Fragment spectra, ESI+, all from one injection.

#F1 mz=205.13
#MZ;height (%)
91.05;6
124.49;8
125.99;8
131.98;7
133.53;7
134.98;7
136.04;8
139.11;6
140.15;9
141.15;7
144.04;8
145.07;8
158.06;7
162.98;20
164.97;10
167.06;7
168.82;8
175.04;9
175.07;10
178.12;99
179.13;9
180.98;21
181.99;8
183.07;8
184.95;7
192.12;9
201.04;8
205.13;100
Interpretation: Tentative composition C10H18N2NaO+. This scan alone may not settle the call. Eluted at 2.9 min.

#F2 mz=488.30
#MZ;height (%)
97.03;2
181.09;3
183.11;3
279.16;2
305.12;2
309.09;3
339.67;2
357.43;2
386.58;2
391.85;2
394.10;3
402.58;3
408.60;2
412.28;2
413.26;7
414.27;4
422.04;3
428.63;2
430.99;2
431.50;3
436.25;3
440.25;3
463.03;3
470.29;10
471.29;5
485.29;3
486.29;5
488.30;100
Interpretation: Tentative composition C26H43NNaO6+. This scan alone may not settle the call. Eluted at 3.0 min.

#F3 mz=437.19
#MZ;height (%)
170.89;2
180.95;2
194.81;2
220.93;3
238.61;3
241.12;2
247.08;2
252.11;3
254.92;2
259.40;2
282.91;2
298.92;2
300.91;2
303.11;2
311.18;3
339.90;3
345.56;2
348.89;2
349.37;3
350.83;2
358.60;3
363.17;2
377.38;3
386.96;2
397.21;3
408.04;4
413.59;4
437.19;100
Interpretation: Tentative composition C24H30NaO6+. This ion alone may not settle the call. Eluted at 3.7 min.

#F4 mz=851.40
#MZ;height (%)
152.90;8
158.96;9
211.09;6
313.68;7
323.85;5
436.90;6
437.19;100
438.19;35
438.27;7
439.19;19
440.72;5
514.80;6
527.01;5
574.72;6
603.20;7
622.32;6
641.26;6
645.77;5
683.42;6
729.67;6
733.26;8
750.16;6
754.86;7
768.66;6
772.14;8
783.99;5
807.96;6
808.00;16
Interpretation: Tentative composition C48H60NaO12+. This scan alone may not settle the call. Eluted at 3.8 min.

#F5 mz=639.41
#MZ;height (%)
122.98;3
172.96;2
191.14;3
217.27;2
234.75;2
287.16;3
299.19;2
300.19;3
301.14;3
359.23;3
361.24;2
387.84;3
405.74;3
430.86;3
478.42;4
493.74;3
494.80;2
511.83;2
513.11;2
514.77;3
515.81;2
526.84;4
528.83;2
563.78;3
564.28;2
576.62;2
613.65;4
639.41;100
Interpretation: Tentative composition C33H60NaO10+. This ion alone may not settle the call. Eluted at 6.2 min.

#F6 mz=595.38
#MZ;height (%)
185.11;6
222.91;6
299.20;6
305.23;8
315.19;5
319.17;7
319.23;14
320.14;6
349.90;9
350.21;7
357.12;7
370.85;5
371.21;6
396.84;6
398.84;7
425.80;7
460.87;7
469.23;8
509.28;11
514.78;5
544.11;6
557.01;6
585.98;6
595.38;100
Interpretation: Tentative composition C31H56NaO9+. This ion alone may not settle the call. Eluted at 6.2 min.

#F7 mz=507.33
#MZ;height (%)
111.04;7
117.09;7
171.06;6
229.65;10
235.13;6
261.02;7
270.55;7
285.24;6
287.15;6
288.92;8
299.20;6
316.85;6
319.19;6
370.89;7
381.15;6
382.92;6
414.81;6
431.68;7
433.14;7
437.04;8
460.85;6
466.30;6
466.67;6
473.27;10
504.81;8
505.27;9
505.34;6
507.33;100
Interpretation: Tentative composition C29H47O7+. This scan alone may not settle the call. Eluted at 6.2 min.

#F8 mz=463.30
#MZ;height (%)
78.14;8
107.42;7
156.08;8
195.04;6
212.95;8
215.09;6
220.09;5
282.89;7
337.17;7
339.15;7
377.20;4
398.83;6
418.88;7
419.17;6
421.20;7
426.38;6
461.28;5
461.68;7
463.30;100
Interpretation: The ion is C25H44NaO6+. This ion alone may not settle the call. Eluted at 6.3 min.

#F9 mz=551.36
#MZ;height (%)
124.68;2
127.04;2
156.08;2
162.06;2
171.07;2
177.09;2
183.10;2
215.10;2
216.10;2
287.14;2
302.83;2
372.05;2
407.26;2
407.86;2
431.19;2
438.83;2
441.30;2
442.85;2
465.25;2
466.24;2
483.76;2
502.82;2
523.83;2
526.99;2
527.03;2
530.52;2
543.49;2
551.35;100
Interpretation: Tentative composition C29H52NaO8+. This ion alone may not settle the call. Eluted at 6.3 min.

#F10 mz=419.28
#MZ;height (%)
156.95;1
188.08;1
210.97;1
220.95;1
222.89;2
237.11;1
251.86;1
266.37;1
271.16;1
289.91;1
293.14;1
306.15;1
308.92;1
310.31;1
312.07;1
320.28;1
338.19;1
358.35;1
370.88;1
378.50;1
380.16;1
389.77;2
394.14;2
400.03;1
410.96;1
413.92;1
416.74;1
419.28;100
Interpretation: The ion is C23H40NaO5+. This ion alone may not settle the call. Eluted at 6.4 min.

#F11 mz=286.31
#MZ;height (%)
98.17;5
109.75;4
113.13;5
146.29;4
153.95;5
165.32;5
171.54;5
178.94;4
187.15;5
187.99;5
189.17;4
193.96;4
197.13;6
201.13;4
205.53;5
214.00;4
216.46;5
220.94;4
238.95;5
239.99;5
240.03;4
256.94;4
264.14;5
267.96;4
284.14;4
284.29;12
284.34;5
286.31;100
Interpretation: Tentative composition C18H40NO+. This scan alone may not settle the call. Eluted at 6.6 min.

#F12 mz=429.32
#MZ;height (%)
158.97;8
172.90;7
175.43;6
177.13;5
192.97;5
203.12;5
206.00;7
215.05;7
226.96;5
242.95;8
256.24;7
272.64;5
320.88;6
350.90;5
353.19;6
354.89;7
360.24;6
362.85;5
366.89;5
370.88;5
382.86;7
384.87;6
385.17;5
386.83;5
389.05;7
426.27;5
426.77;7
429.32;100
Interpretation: Tentative composition C22H46NaO6+. This ion alone may not settle the call. Eluted at 6.7 min.

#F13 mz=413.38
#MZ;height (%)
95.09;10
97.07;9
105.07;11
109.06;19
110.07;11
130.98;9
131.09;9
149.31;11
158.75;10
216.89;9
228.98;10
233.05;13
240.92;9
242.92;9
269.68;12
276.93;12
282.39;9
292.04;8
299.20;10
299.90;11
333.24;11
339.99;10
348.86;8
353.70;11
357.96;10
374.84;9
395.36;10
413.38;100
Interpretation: Tentative composition C29H49O+. This spectrum alone may not be enough to confirm it. Eluted at 6.9 min.

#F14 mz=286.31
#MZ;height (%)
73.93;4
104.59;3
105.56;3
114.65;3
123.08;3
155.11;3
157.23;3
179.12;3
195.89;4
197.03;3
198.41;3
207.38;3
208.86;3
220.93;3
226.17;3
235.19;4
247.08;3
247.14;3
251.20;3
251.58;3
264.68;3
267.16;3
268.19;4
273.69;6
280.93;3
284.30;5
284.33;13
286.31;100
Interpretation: The ion is C18H40NO+. This scan alone may not settle the call. Eluted at 7.1 min.

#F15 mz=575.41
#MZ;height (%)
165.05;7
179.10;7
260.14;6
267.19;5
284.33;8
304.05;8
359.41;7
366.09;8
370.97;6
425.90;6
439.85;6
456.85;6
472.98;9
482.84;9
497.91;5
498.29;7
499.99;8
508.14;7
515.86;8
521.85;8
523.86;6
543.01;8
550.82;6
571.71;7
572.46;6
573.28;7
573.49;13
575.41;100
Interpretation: Tentative composition C36H56NaO4+. This ion alone may not settle the call. Eluted at 7.2 min.

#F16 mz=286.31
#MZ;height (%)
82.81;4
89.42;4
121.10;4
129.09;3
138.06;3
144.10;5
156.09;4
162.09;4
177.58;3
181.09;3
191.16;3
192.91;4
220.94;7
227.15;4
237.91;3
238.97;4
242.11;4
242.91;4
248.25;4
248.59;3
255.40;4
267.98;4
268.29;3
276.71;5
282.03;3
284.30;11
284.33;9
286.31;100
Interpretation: The ion is C18H40NO+. This scan alone may not settle the call. Eluted at 7.7 min.

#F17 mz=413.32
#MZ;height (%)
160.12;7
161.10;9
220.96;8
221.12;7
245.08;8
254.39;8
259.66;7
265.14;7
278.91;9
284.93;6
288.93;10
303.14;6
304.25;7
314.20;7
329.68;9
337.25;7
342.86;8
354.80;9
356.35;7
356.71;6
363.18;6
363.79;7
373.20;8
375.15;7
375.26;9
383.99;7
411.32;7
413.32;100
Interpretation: The ion is C22H46NaO5+. This ion alone may not settle the call. Eluted at 8.1 min.

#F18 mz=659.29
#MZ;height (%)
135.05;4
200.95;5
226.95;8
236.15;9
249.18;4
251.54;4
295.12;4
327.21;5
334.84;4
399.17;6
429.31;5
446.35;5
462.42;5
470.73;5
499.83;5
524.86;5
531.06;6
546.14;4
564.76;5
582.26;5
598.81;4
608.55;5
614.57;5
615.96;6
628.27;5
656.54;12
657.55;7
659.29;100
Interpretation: Tentative composition C33H50NaO8P2+. This ion alone may not settle the call. Eluted at 8.5 min.

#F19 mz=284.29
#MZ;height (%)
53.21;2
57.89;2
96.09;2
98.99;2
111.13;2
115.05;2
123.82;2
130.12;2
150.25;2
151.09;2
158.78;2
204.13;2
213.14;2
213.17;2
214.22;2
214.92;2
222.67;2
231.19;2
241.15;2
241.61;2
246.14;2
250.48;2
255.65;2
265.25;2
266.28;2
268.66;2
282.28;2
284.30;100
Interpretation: Tentative composition C18H38NO+. This scan alone may not settle the call. Eluted at 8.9 min.

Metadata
Species: Cyanobacteria
Acquired on: maXis
Preparation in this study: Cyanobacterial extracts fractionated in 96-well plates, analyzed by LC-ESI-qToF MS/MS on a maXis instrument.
Method: LC-ESI-qToF MS/MS, maXis
Data set: Cyanobacteria
